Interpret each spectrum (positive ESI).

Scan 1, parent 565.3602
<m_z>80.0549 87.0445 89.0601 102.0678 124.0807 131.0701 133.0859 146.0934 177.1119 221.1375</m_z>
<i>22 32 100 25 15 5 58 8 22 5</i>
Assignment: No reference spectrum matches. Candidate ion formulas, none certain: C27H54N2O8P+ (score 0.18, explains 81%). Small ions: 89.0601 C4H9O2+, 87.0445 C4H7O2+. Commonly read as 89.0601 (polyethylene glycol unit), though other structures fit. Eluted at 3.9 min.

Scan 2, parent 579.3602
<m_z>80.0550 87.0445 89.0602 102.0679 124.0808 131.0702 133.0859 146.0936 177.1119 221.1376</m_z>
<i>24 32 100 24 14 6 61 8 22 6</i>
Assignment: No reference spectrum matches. No confident formula. Small ions: 89.0602 C4H9O2+, 87.0445 C4H7O2+. Commonly read as 89.0602 (polyethylene glycol unit), though other structures fit. Eluted at 4.0 min.

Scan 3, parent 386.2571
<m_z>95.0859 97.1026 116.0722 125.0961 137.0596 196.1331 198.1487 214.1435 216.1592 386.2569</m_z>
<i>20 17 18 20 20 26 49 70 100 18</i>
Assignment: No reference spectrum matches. No confident formula. Small ions: 125.0961 C8H13O+, 95.0859 C7H11+. Eluted at 4.0 min.

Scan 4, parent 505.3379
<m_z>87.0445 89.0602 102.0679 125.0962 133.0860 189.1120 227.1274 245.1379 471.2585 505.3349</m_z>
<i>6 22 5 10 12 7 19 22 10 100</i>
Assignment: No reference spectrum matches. Candidate ion formulas, none certain: C26H49O9+ (score 0.23, explains 79%). Small ions: 125.0962 C8H13O+, 89.0602 C4H9O2+, 87.0445 C4H7O2+. Commonly read as 89.0602 (polyethylene glycol unit), though other structures fit. Eluted at 4.0 min.

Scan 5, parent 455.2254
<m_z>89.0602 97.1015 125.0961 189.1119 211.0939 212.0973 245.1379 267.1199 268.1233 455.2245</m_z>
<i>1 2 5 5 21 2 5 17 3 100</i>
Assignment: Best ion formula, uncertain: C21H36NaO9+. Eluted at 4.0 min.
Annotated peaks: 455.2245: precursor; 267.1199: C12H20NaO5+ (C9H16O4 lost); 245.1379: C12H21O5+; 211.0939: C9H16NaO4+; 189.1119: C9H17O4+; 125.0961: C8H13O+; 97.1015: C7H13+; 89.0602: C4H9O2+

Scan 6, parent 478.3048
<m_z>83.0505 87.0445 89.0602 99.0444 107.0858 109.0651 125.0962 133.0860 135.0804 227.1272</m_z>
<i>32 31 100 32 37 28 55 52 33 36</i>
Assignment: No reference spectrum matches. No confident formula. Small ions: 125.0962 C8H13O+, 109.0651 C7H9O+, 107.0858 C8H11+, 99.0444 C5H7O2+, 89.0602 C4H9O2+, 87.0445 C4H7O2+. Commonly read as 89.0602 (polyethylene glycol unit), though other structures fit. Eluted at 4.0 min.

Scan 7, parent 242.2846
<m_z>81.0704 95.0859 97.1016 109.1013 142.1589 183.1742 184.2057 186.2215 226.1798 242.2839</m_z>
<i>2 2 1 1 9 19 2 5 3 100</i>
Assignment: The ion is C16H36N+. Eluted at 4.0 min.

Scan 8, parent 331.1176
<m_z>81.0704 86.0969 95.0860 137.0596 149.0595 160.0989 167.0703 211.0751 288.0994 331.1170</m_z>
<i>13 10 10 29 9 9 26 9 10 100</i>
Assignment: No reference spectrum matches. No confident formula. Small ions: 95.0860 C7H11+, 86.0969 C5H12N+, 81.0704 C6H9+. Commonly read as 86.0969 (leucine or isoleucine immonium), though other structures fit. Eluted at 4.0 min.

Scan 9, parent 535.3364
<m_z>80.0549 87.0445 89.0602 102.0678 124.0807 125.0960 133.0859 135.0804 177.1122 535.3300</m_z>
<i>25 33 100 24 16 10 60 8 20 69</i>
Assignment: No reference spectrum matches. Candidate ion formulas, none certain: C29H47N2O7+ (score 0.47, explains 88%). Small ions: 89.0602 C4H9O2+, 87.0445 C4H7O2+. Commonly read as 89.0602 (polyethylene glycol unit), though other structures fit. Eluted at 4.0 min.

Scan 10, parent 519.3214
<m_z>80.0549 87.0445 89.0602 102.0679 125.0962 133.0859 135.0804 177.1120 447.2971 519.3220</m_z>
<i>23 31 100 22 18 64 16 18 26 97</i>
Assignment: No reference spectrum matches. No confident formula. Small ions: 125.0962 C8H13O+, 89.0602 C4H9O2+, 87.0445 C4H7O2+. Commonly read as 89.0602 (polyethylene glycol unit), though other structures fit. Eluted at 4.0 min.

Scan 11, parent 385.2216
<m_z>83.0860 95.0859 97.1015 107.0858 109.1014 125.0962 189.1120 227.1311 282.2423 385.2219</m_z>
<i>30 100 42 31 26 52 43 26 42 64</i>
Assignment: Best ion formula, uncertain: C20H33O7+. Another ion of the same compound would help confirm this. Eluted at 4.0 min.
Annotated peaks: 385.2219: precursor; 189.1120: C9H17O4+ (C11H16O3 lost); 125.0962: C8H13O+; 109.1014: C8H13+; 107.0858: C8H11+; 97.1015: C7H13+; 95.0859: C7H11+; 83.0860: C6H11+

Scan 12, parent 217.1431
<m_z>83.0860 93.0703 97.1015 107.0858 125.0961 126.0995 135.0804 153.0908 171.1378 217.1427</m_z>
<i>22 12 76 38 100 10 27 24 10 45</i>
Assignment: [M+H]+ of C11H20O4; best candidate, uncertain: azelaic acid monoethyl ester, CCOC(=O)CCCCCCCC(=O)O. Eluted at 4.0 min.
Candidates for C11H20O4 [M+H]+, with the chance of each: azelaic acid monoethyl ester, CCOC(=O)CCCCCCCC(=O)O: 55%; Undecanedioic acid, O=C(O)CCCCCCCCCC(=O)O: 3%; none of these: 42%
Annotated peaks: 217.1427: precursor; 171.1378: C10H19O2+ (CH2O2 lost); 153.0908: C9H13O2+ (C2H8O2 lost); 135.0804: C9H11O+ (C2H10O3 lost); 125.0961: C8H13O+ (C3H8O3 lost); 107.0858: C8H11+ (C3H10O4 lost); 97.1015: C7H13+ (C4H8O4 lost); 93.0703: C7H9+ (C4H12O4 lost); 83.0860: C6H11+ (C5H10O4 lost)

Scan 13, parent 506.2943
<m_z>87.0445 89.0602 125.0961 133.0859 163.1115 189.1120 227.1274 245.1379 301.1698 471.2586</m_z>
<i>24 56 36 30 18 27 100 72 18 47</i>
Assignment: Best ion formula, uncertain: C24H44NO10+. This scan alone may not settle the call. Eluted at 4.1 min.
Annotated peaks: 471.2586: C24H39O9+ (H2O + NH3 lost); 245.1379: C12H21O5+; 227.1274: C12H19O4+; 189.1120: C9H17O4+; 163.1115: C11H15O+; 125.0961: C8H13O+; 89.0602: C4H9O2+; 87.0445: C4H7O2+

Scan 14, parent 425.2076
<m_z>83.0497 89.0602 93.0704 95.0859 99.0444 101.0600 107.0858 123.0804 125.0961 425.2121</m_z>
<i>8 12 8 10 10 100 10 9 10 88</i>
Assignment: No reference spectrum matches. Candidate ion formulas, none certain: C22H34O6P+ (score 0.47, explains 100%); C24H29N2O5+ (score 0.25, explains 100%). Small ions: 125.0961 C8H13O+, 107.0858 C8H11+, 101.0600 C5H9O2+, 99.0444 C5H7O2+, 95.0859 C7H11+, 93.0704 C7H9+, 89.0602 C4H9O2+, 83.0497 C5H7O+. Eluted at 4.1 min.

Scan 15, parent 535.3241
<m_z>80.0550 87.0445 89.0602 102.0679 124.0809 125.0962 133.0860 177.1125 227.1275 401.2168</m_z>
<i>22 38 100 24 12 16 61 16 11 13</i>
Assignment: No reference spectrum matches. Candidate ion formulas, none certain: C30H47O8+ (score 0.18, explains 83%); C28H48NaO8+ (score 0.14, explains 83%). Small ions: 125.0962 C8H13O+, 89.0602 C4H9O2+, 87.0445 C4H7O2+. Commonly read as 89.0602 (polyethylene glycol unit), though other structures fit. Eluted at 4.1 min.

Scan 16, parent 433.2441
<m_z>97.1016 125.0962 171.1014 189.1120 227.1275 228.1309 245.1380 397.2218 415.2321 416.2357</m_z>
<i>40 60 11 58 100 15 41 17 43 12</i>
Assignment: Likely magnesium adduct ion: MgC18H39N3O5S+. Eluted at 4.1 min.

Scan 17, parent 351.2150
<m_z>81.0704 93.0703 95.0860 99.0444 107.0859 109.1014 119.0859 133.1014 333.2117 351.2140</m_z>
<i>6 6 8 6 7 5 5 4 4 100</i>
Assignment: Best ion formula, uncertain: C18H32NaO5+. Eluted at 4.1 min.
Annotated peaks: 351.2140: precursor; 119.0859: C9H11+; 109.1014: C8H13+; 107.0859: C8H11+; 99.0444: C5H7O2+; 95.0860: C7H11+; 93.0703: C7H9+; 81.0704: C6H9+

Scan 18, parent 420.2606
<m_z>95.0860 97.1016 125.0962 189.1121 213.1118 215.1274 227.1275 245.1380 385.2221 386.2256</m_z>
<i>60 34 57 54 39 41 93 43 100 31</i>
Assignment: Best ion formula, uncertain: C20H38NO8+. Eluted at 4.1 min.
Annotated peaks: 385.2221: C20H33O7+ (H2O + NH3 lost); 245.1380: C12H21O5+ (C8H17NO3 lost); 227.1275: C12H19O4+ (C8H19NO4 lost); 215.1274: C11H19O4+; 213.1118: C11H17O4+; 189.1121: C9H17O4+; 125.0962: C8H13O+; 97.1016: C7H13+; 95.0860: C7H11+

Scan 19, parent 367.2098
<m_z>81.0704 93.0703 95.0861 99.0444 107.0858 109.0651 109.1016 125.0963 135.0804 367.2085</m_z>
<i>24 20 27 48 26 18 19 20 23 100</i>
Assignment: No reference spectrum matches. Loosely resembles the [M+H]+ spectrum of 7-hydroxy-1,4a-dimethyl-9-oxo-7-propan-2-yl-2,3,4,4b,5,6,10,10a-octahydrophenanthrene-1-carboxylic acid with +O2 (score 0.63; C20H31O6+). Candidate ion formulas, none certain: C20H31O6+ (score 0.44, explains 96%). Small ions: 125.0963 C8H13O+, 109.1016 C8H13+, 109.0651 C7H9O+, 107.0858 C8H11+, 99.0444 C5H7O2+, 95.0861 C7H11+, 93.0703 C7H9+, 81.0704 C6H9+. Eluted at 4.1 min.

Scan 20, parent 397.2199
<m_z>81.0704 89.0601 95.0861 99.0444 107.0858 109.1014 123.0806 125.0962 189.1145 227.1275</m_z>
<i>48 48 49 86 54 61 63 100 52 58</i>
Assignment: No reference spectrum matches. Candidate ion formulas, none certain: C21H33O7+ (score 0.14, explains 90%). Small ions: 125.0962 C8H13O+, 123.0806 C8H11O+, 109.1014 C8H13+, 107.0858 C8H11+, 99.0444 C5H7O2+, 95.0861 C7H11+, 89.0601 C4H9O2+, 81.0704 C6H9+. Commonly read as 89.0601 (polyethylene glycol unit), though other structures fit. Eluted at 4.1 min.

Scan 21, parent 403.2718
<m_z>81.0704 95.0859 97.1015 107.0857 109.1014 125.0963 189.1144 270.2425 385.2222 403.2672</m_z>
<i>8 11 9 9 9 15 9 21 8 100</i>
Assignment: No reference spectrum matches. No confident formula. Small ions: 125.0963 C8H13O+, 109.1014 C8H13+, 107.0857 C8H11+, 97.1015 C7H13+, 95.0859 C7H11+, 81.0704 C6H9+. Eluted at 4.1 min.

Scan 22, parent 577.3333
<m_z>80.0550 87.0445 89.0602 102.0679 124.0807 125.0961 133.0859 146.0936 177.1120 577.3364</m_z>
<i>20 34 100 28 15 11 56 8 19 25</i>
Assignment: Best ion formula, uncertain: C30H50NaO9+. Another ion of the same compound would help confirm this. Eluted at 4.1 min.
Annotated peaks: 577.3364: precursor; 177.1120: C8H17O4+; 125.0961: C8H13O+; 89.0602: C4H9O2+; 87.0445: C4H7O2+

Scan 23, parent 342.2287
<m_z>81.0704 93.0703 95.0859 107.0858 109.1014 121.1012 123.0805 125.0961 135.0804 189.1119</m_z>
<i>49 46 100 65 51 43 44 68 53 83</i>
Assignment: Best ion formula, uncertain: C18H32NO5+. Eluted at 4.1 min.
Annotated peaks: 189.1119: C9H17O4+ (C9H15NO lost); 135.0804: C9H11O+; 125.0961: C8H13O+; 123.0805: C8H11O+; 121.1012: C9H13+; 109.1014: C8H13+; 107.0858: C8H11+; 95.0859: C7H11+; 93.0703: C7H9+; 81.0704: C6H9+

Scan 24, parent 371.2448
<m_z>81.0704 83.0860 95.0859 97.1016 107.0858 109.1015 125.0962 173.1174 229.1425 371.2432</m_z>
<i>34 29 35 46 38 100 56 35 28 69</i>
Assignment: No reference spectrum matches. No confident formula. Small ions: 125.0962 C8H13O+, 109.1015 C8H13+, 107.0858 C8H11+, 97.1016 C7H13+, 95.0859 C7H11+, 83.0860 C6H11+, 81.0704 C6H9+. Eluted at 4.1 min.

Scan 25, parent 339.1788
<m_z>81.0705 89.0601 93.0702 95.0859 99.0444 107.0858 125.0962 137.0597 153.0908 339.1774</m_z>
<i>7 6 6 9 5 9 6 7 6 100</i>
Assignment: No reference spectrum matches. Candidate ion formulas, none certain: C18H27O6+ (score 0.49, explains 100%). Small ions: 125.0962 C8H13O+, 107.0858 C8H11+, 99.0444 C5H7O2+, 95.0859 C7H11+, 93.0702 C7H9+, 89.0601 C4H9O2+, 81.0705 C6H9+. Commonly read as 89.0601 (polyethylene glycol unit), though other structures fit. Eluted at 4.2 min.

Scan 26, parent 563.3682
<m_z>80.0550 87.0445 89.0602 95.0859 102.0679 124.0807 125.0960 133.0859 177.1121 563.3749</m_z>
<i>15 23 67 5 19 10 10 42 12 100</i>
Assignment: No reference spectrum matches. No confident formula. Small ions: 95.0859 C7H11+, 89.0602 C4H9O2+, 87.0445 C4H7O2+. Commonly read as 89.0602 (polyethylene glycol unit), though other structures fit. Eluted at 4.2 min.

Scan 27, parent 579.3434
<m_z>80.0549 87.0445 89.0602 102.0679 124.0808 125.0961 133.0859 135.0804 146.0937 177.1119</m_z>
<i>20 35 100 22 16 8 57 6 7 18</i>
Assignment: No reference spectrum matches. Candidate ion formulas, none certain: C32H52O7P+ (score 0.40, explains 85%). Small ions: 89.0602 C4H9O2+, 87.0445 C4H7O2+. Commonly read as 89.0602 (polyethylene glycol unit), though other structures fit. Eluted at 4.2 min.

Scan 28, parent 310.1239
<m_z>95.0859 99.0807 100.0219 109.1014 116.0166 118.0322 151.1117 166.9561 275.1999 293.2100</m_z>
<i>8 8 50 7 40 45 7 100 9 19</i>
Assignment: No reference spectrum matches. No confident formula. Small ions: 109.1014 C8H13+, 99.0807 C6H11O+, 95.0859 C7H11+. Eluted at 4.2 min.

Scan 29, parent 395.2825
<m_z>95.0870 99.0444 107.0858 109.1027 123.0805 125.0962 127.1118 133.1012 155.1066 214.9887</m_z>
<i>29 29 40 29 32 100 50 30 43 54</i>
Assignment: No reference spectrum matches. No confident formula. Small ions: 127.1118 C8H15O+, 125.0962 C8H13O+, 123.0805 C8H11O+, 107.0858 C8H11+, 99.0444 C5H7O2+. Eluted at 4.2 min.

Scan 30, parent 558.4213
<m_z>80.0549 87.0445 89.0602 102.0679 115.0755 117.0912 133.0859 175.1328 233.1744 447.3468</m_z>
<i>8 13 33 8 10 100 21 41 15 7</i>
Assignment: Ion C27H60NO10+, likely [M+NH4]+ of C27H56O10; structure open. This scan alone may not settle the call. Eluted at 4.2 min.
Candidates for C27H56O10 [M+NH4]+, with the chance of each: PPG (9), CC(O)COC(C)COC(C)COC(C)COC(C)COC(C)COC(C)COC(C)COC(C)CO: 14%; none of these: 86%
Annotated peaks: 233.1744: C12H25O4+; 175.1328: C9H19O3+; 117.0912: C6H13O2+; 115.0755: C6H11O2+; 89.0602: C4H9O2+; 87.0445: C4H7O2+

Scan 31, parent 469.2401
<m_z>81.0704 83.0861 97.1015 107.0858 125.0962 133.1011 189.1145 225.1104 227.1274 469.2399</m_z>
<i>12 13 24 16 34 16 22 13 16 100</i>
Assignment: Ion C22H38NaO9+, likely [M+Na]+ of C22H38O9; structure open. This scan alone may not settle the call. Eluted at 4.2 min.
Annotated peaks: 469.2399: precursor; 227.1274: C12H19O4+; 225.1104: C10H18NaO4+; 125.0962: C8H13O+; 107.0858: C8H11+; 97.1015: C7H13+; 83.0861: C6H11+; 81.0704: C6H9+

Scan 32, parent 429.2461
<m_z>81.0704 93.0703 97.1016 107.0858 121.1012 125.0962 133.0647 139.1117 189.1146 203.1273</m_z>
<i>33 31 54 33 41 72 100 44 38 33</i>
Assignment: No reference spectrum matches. No confident formula. Small ions: 125.0962 C8H13O+, 121.1012 C9H13+, 107.0858 C8H11+, 97.1016 C7H13+, 93.0703 C7H9+, 81.0704 C6H9+. Eluted at 4.2 min.

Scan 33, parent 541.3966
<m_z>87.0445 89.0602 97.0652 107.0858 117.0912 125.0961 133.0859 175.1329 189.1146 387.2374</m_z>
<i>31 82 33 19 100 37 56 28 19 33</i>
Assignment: Tentatively PPG (9), CC(O)COC(C)COC(C)COC(C)COC(C)COC(C)COC(C)COC(C)COC(C)CO or a related isomer (C27H56O10, [M+H]+). Eluted at 4.2 min.
Candidates for C27H56O10 [M+H]+, with the chance of each: PPG (9), CC(O)COC(C)COC(C)COC(C)COC(C)COC(C)COC(C)COC(C)COC(C)CO: 32%; none of these: 68%
Annotated peaks: 175.1329: C9H19O3+; 125.0961: C8H13O+; 117.0912: C6H13O2+; 107.0858: C8H11+; 97.0652: C6H9O+; 89.0602: C4H9O2+; 87.0445: C4H7O2+

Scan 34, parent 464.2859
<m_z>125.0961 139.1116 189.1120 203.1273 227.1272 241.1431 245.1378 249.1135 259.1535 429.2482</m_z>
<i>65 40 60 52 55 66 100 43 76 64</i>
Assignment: Best ion formula, uncertain: C22H42NO9+. Eluted at 4.2 min.
Annotated peaks: 429.2482: C22H37O8+ (H2O + NH3 lost); 259.1535: C13H23O5+; 249.1135: C14H17O4+; 245.1378: C12H21O5+; 241.1431: C13H21O4+; 227.1272: C12H19O4+; 203.1273: C10H19O4+; 189.1120: C9H17O4+; 139.1116: C9H15O+; 125.0961: C8H13O+

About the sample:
Listed for the study as a whole: Homo sapiens, environmental samples
Acquired on: Orbitrap (Q-Exactive)
Preparation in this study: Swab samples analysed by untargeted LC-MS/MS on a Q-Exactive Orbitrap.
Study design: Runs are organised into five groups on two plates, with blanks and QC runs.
Material: swab
MassIVE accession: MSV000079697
